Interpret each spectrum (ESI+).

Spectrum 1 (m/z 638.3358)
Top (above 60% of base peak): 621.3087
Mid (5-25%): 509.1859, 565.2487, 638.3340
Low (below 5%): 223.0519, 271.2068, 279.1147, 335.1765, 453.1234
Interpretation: Tentative composition C33H54NO7P2+. Observed at 4.8 min.

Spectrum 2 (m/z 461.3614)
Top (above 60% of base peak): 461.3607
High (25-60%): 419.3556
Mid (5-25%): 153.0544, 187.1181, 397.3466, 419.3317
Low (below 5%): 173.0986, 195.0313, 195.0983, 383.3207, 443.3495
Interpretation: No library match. Candidate ion formulas, none certain: C29H49O4+ (score 0.88, explains 44%). Assuming C29H49O4+: assigned ions: 419.3556 C27H47O3+, 397.3466 C28H45O+, 153.0544 C8H9O3+. Mass differences fit CH2O2 + H2O to 397.3466. Observed at 4.1 min.

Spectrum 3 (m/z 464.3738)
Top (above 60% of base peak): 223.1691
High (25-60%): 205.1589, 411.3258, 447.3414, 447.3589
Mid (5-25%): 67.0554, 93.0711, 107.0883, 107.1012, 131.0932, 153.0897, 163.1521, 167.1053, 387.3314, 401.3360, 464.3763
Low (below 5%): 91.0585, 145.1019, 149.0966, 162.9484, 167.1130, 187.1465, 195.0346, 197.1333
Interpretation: Ion C28H50NO4+, likely [M+NH4]+ of C28H46O4; structure open. This scan alone may not settle the call. (p = 0.73). Observed at 1.7 min.
Peak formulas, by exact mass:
464.3763 precursor
411.3258 C28H43O2+ (2 H2O + NH3 lost)
223.1691 C14H23O2+
205.1589 C14H21O+
197.1333 C15H17+
149.0966 C10H13O+
145.1019 C11H13+
93.0711 C7H9+
67.0554 C5H7+

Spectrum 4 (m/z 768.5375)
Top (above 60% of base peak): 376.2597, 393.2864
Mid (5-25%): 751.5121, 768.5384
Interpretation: Tentatively CC(C)(C)C(=O)Nc1cc(NC(=O)C(C)(C)C)cc(NC(=O)C(C)(C)C)c1 (C21H33N3O3, [2M+NH4]+). Another ion of the same compound would help confirm this. (p = 0.61). Observed at 0.6 min.
Peak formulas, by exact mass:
768.5384 precursor
751.5121 C42H67N6O6+ (NH3 lost)
393.2864 C21H37N4O3+
376.2597 C21H34N3O3+

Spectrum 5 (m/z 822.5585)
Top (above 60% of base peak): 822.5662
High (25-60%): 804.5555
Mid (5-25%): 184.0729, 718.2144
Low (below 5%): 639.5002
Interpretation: Likely the lipid PC 38:6;O (C46H80NO9P, [M+H]+). (p = 0.82). Observed at 4.6 min.
Peak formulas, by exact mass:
822.5662 precursor
804.5555 C46H79NO8P+ (H2O lost)
184.0729 C5H15NO4P+

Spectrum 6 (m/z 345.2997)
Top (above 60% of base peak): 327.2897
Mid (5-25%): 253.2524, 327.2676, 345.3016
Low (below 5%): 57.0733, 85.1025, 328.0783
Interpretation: Tentatively the lipid MG 17:0 (C20H40O4, [M+H]+). (p = 0.60). Observed at 3.1 min.
Peak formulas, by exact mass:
345.3016 precursor
327.2897 C20H39O3+ (H2O lost)
253.2524 C17H33O+ (C3H8O3 lost)

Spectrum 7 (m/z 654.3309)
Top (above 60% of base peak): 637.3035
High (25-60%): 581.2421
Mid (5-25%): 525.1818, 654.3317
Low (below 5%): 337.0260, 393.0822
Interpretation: Tentative composition C33H54NO8P2+. Observed at 2.8 min.

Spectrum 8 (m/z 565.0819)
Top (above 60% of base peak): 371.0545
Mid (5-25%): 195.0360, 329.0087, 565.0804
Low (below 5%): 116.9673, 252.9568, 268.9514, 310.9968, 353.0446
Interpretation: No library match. Candidate ion formulas, none certain: C27H22N2O8PS+ (score 0.13, explains 100%). Observed at 3.0 min.

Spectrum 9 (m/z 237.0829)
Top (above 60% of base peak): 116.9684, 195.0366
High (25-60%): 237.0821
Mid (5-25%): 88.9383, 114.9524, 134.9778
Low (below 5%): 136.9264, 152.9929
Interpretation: Probably not a sample metabolite as such: calcium adduct ion, CaC8H21O3S+. (p = 0.93). Observed at 1.0 min.

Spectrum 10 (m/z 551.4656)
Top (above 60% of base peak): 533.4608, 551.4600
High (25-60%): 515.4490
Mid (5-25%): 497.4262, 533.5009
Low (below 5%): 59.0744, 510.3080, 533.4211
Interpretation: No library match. Candidate ion formulas, none certain: C34H63O5+ (score 0.55, explains 52%). Top candidate: [M+H]+ of C34H62O5. Assuming C34H63O5+: fragments: 533.4608 C34H61O4+, 515.4490 C34H59O3+. Mass differences fit 2 H2O to 515.4490. Observed at 3.1 min.

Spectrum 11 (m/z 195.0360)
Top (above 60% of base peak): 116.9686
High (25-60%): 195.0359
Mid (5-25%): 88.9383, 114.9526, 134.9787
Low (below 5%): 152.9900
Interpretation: Reads as inorganic or metal-containing ion. (p = 0.80). Observed at 1.2 min.

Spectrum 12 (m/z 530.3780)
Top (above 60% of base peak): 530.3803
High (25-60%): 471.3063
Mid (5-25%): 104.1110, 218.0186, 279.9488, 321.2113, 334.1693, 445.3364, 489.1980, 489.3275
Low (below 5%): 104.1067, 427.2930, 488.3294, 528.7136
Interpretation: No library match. Formula: undetermined. Mass differences fit C3H9N to 471.3063. By mass alone: 104.1067 C5H14NO+. Observed at 2.5 min.

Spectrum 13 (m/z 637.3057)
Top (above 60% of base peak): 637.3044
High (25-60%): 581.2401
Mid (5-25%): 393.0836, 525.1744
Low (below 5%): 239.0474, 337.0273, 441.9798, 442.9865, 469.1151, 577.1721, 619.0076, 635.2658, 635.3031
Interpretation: Tentative composition C33H51O8P2+. Another ion of the same compound would help confirm this. Observed at 2.8 min.

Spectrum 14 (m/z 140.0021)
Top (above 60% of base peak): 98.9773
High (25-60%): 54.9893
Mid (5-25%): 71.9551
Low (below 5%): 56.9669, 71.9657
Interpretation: Reads as inorganic or metal-containing ion. (p = 0.80). Observed at 1.0 min.

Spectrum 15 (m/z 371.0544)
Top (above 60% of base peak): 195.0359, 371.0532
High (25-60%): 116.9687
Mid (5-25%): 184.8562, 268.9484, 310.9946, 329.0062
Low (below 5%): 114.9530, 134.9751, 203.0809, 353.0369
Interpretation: Reads as metal adduct ion. (p = 0.78). Observed at 1.2 min.

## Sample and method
Source given for the study: Homo sapiens/Rattus norvegicus
Study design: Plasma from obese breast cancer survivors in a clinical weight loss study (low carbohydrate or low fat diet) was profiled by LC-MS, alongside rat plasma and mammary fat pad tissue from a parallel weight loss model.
Method: QTOF positive mode
Study: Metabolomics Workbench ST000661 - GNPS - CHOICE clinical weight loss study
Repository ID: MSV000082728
